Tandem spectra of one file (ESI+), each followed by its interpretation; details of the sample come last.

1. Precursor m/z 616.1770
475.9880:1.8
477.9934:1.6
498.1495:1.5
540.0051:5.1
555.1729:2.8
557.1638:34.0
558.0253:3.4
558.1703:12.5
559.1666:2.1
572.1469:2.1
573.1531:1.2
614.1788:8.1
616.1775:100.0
Candidate ion formulas, none certain: C30H29F3N3O6S+ (62% of fragment height). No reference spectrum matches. Retention 6.3 min.

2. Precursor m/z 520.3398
86.0966:6.9 C5H12N+
104.1072:23.9 C5H14NO+
125.0007:6.6 C2H6O4P+
146.9821:21.0
184.0744:100.0 C5H15NO4P+
185.0771:5.7
313.2761:21.4 C19H37O3+
314.2809:3.8
337.2762:3.6
459.2489:15.0
460.2533:3.4
502.3277:4.1
518.3231:5.9
520.3407:18.0 C26H51NO7P+ (precursor)
Tentatively the lipid LPC 18:2 (C26H50NO7P, [M+H]+). Confidence 0.54. Retention 6.3 min.

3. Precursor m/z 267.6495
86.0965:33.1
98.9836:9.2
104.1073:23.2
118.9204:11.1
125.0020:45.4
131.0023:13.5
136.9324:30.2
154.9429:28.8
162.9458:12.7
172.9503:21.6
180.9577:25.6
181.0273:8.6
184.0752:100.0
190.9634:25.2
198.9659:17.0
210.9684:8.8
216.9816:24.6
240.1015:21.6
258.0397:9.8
Likely inorganic or metal-containing ion. A better scan would help confirm this. Confidence 0.57. Retention 6.3 min.

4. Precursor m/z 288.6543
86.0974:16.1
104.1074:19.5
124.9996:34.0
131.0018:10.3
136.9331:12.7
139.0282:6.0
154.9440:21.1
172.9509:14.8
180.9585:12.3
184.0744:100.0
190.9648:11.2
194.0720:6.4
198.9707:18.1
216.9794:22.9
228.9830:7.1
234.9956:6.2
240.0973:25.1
Low-mass fragments fit 86.0974 C5H12N+. No confident formula. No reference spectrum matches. Retention 6.3 min.

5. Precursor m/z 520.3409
86.0980:6.5
104.1076:25.2 C5H14NO+
125.0022:5.3
146.9824:12.6
184.0741:100.0 C5H15NO4P+
185.0780:7.7
313.2741:11.4 C19H37O3+
314.2740:3.3
337.2750:5.1 C21H37O3+
339.2914:4.6 C21H39O3+
459.2490:8.5
502.3313:3.9
518.3242:4.0
520.3400:18.7 C26H51NO7P+ (precursor)
Tentatively the lipid LPC 18:2 (C26H50NO7P, [M+H]+). Confidence 0.54. Retention 6.3 min.

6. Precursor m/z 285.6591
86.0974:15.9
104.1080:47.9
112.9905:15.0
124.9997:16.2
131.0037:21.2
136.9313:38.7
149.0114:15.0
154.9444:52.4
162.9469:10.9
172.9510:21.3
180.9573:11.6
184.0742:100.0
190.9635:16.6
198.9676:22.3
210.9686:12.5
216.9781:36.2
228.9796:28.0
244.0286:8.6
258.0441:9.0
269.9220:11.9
Likely inorganic or metal-containing ion. A better scan would help confirm this. Confidence 0.77. Retention 6.4 min.

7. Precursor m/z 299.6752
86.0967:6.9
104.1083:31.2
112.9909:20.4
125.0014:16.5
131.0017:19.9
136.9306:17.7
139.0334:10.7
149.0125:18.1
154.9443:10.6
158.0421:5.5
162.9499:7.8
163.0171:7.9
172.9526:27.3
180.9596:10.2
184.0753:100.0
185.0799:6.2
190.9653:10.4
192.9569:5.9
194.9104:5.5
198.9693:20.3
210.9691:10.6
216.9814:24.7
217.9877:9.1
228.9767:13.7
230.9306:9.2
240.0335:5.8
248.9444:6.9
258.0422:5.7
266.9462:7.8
Low-mass fragments fit 86.0967 C5H12N+. No confident formula. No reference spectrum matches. Retention 7.0 min.

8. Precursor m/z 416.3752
86.0968:4.7 C5H12N+
114.0913:5.3 C6H12NO+
132.1030:80.5 C6H14NO2+
133.1049:5.2
150.1122:5.6
216.9787:4.1
283.2643:11.6 C18H35O2+
311.2961:100.0 C20H39O2+
312.2983:26.9
320.8986:3.6
416.3725:28.6 C24H50NO4+ (precursor)
Tentatively CCCCCCCCCCCCCCCCCC(=O)OCCN(CCO)CCO or a related isomer (C24H49NO4, [M+H]+). Likely class: Fatty Acyls. Confidence 0.62. Retention 7.3 min.
Candidates for C24H49NO4 [M+H]+, with the chance of each: CCCCCCCCCCCCCCCCCC(=O)OCCN(CCO)CCO 0.62; something else 0.38

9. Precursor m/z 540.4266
81.0696:3.7
102.0925:6.6 C5H12NO+
104.1062:3.9
123.1173:17.5 C9H15+
184.0740:19.0 C9H12O4+•
283.2639:23.6 C18H35O2+
284.2707:4.7
300.2904:3.6
340.3217:100.0 C21H42NO2+
341.3234:18.5
366.3363:6.9
538.3826:5.9
540.4261:32.1 C31H58NO6+ (precursor)
C31H58NO6+; most likely C31H57NO6 as [M+H]+. No structure assigned. Likely class: Fatty Acyls. A better scan would help confirm this. Confidence 0.76. Retention 7.3 min.
Candidates for C31H57NO6 [M+H]+, with the chance of each: CCCCCCCCCCCCCCCC(=O)OCCN1C(C)(C)CC(OC(=O)CCC(=O)O)CC1(C)C (in silico) 0.18; something else 0.82

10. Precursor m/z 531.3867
102.0905:4.0
184.0745:6.3 C9H12O4+•
311.2960:48.8 C20H39O2+
312.3008:7.2
408.3481:7.6
531.3863:100.0 C27H56NaO8+ (precursor)
Ion formula probably C27H56NaO8+. Likely class: Organooxygen compounds. Another ion of the same compound would help confirm this. Confidence 0.70. Retention 7.6 min.

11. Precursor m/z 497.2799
184.0750:5.0
264.2675:3.1
371.2671:6.1 C18H35N4O4+
371.7701:4.1
380.2667:5.7
441.2190:27.9 C20H33N4O5S+ (C4H8 lost)
442.2147:5.7
497.2807:100.0 C24H41N4O5S+ (precursor)
[M+H]+ of C24H40N4O5S; best candidate, uncertain: Cc1c(C)c(S(=O)(=O)NC(N)=NCCCC(N)C(=O)OC(C)(C)C)c(C)c2c1OC(C)(C)CC2. A better scan would help confirm this. Confidence 0.53. Retention 7.7 min.
Candidates for C24H40N4O5S [M+H]+, with the chance of each: Cc1c(C)c(S(=O)(=O)NC(N)=NCCCC(N)C(=O)OC(C)(C)C)c(C)c2c1OC(C)(C)CC2 0.53; something else 0.47

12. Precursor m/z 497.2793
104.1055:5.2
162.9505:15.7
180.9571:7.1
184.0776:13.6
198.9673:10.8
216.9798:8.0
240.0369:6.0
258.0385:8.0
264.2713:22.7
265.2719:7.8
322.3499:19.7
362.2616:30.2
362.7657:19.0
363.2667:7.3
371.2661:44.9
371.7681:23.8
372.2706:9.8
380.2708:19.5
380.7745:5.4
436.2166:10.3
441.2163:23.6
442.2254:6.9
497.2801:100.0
Ion formula probably C24H41N4O5S+. A better scan would help confirm this. Retention 7.8 min.

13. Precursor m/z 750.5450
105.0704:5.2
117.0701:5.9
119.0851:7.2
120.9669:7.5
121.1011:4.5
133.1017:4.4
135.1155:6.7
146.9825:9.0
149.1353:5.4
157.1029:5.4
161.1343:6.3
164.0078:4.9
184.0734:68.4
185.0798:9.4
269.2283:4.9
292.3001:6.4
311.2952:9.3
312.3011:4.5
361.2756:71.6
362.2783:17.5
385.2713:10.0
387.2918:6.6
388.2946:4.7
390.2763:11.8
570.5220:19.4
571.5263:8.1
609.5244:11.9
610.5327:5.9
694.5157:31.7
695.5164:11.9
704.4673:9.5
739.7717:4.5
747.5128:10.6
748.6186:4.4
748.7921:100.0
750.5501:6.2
Ion formula probably C43H77NO7P+. Retention 8.2 min.

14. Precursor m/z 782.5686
146.9826:8.3
184.0745:100.0 C5H15NO4P+
185.0770:7.0
597.4814:4.8
721.4819:5.0
780.5492:7.3
782.5667:6.3 C44H81NO8P+ (precursor)
Ion formula probably C44H81NO8P+. Likely class: Glycerophospholipids. Confidence 0.70. Retention 8.4 min.

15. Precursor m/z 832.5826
86.0959:7.2 C5H12N+
146.9827:35.2 C2H5NaO4P+
164.9919:3.2
184.0743:100.0
185.0782:4.4
207.9996:4.3 C3H8NNaO6P+
627.5350:10.3
628.5369:4.3
646.4901:4.9
649.5164:40.8
650.5195:16.8
651.5285:7.4
773.5104:29.5 C43H75NaO8P+ (C3H9N lost)
774.5130:13.8
775.5103:3.9
829.5565:6.2
832.5818:47.8 C46H84NNaO8P+ (precursor)
Ion formula probably C46H84NNaO8P+. Likely class: Glycerophospholipids. Confidence 0.61. Retention 8.4 min.

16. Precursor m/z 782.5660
86.0962:3.4
146.9828:19.1 C2H5NaO4P+
184.0744:100.0
185.0768:4.5
577.5195:7.0
599.5018:9.5 C37H68NaO4+
600.5085:4.3
723.4948:11.5 C39H73NaO8P+ (C3H9N lost)
724.4956:3.7
780.5472:3.2
782.5668:20.6 C42H82NNaO8P+ (precursor)
Ion formula probably C42H82NNaO8P+. Confidence 0.64. Retention 8.7 min.

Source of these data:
Source: Mus musculus
MS platform: impact
Preparation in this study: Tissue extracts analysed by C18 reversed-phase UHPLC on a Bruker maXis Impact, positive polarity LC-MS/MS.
Sample: material: cervix; treatment: Trichomonas colonization; method: C18 RP-UHPLC positive maXis Impact
